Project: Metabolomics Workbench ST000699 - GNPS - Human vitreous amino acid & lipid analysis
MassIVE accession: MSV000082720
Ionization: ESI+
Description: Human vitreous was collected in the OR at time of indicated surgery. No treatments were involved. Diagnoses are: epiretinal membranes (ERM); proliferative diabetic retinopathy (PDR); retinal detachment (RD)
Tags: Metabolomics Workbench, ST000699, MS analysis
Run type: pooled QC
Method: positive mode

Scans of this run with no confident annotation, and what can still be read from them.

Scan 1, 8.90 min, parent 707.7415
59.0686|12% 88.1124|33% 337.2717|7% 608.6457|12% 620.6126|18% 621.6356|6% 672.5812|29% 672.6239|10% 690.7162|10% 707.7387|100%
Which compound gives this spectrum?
Losses from the precursor: NH3 to 690.7162. By mass alone: 88.1124 C5H14N+. No formula scored well. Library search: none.

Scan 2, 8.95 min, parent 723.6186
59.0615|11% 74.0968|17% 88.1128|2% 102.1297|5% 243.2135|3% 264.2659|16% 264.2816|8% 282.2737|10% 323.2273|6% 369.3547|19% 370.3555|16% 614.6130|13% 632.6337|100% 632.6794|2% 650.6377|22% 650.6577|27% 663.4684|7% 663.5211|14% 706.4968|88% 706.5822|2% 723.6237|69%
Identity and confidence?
Tentative composition C43H83N2O6+. Another ion of the same compound would help confirm this.

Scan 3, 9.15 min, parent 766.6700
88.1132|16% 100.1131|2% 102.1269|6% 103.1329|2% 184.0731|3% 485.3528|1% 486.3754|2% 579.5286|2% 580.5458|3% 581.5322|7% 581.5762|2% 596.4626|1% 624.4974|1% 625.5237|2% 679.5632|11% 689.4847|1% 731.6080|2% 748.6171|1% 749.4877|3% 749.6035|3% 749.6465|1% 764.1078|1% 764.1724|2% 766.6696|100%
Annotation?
By mass alone: 102.1269 C6H16N+, 100.1131 C6H14N+, 88.1132 C5H14N+. No formula scored well. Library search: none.

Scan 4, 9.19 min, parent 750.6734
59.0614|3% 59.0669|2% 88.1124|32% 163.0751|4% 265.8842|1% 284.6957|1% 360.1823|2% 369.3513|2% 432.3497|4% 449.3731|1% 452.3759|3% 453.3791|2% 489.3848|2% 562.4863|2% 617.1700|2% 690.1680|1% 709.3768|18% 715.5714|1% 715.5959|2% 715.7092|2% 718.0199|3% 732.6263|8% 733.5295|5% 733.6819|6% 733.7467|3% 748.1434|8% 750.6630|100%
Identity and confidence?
By mass alone: 88.1124 C5H14N+, 59.0614 C2H7N2+. No formula scored well. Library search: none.

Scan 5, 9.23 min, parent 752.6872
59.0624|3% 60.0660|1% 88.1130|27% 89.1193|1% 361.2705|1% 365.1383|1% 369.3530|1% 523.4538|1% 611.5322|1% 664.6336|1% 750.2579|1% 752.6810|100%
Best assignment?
By mass alone: 88.1130 C5H14N+. Candidate ion formulas, none certain: C50H90NO3+ 0.45. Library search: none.

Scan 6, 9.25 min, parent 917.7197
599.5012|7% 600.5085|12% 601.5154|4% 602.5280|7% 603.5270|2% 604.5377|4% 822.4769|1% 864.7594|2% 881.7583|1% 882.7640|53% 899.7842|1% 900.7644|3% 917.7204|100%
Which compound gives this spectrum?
Composition C57H98NaO7+; not identified further. Another ion of the same compound would help confirm this.

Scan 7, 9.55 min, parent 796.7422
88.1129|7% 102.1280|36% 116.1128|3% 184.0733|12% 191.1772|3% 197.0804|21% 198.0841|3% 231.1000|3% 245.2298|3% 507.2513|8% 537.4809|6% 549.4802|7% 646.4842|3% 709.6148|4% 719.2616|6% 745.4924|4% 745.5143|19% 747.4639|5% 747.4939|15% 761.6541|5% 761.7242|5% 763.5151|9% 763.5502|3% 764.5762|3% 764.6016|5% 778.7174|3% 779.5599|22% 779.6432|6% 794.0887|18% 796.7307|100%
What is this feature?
By mass alone: 102.1280 C6H16N+, 88.1129 C5H14N+. No formula scored well. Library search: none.

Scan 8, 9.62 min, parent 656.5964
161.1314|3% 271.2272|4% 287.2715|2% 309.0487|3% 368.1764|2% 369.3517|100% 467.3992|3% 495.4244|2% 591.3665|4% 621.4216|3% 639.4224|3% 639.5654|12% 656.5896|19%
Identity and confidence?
Tentative composition C43H78NO3+. Another ion of the same compound would help confirm this. (p = 0.68).
Peak formulas, by exact mass: 656.5896 = C43H78NO3+ precursor; 639.5654 = C43H75O3+ (NH3 lost); 369.3517 = C27H45+; 271.2272 = C16H31O3+
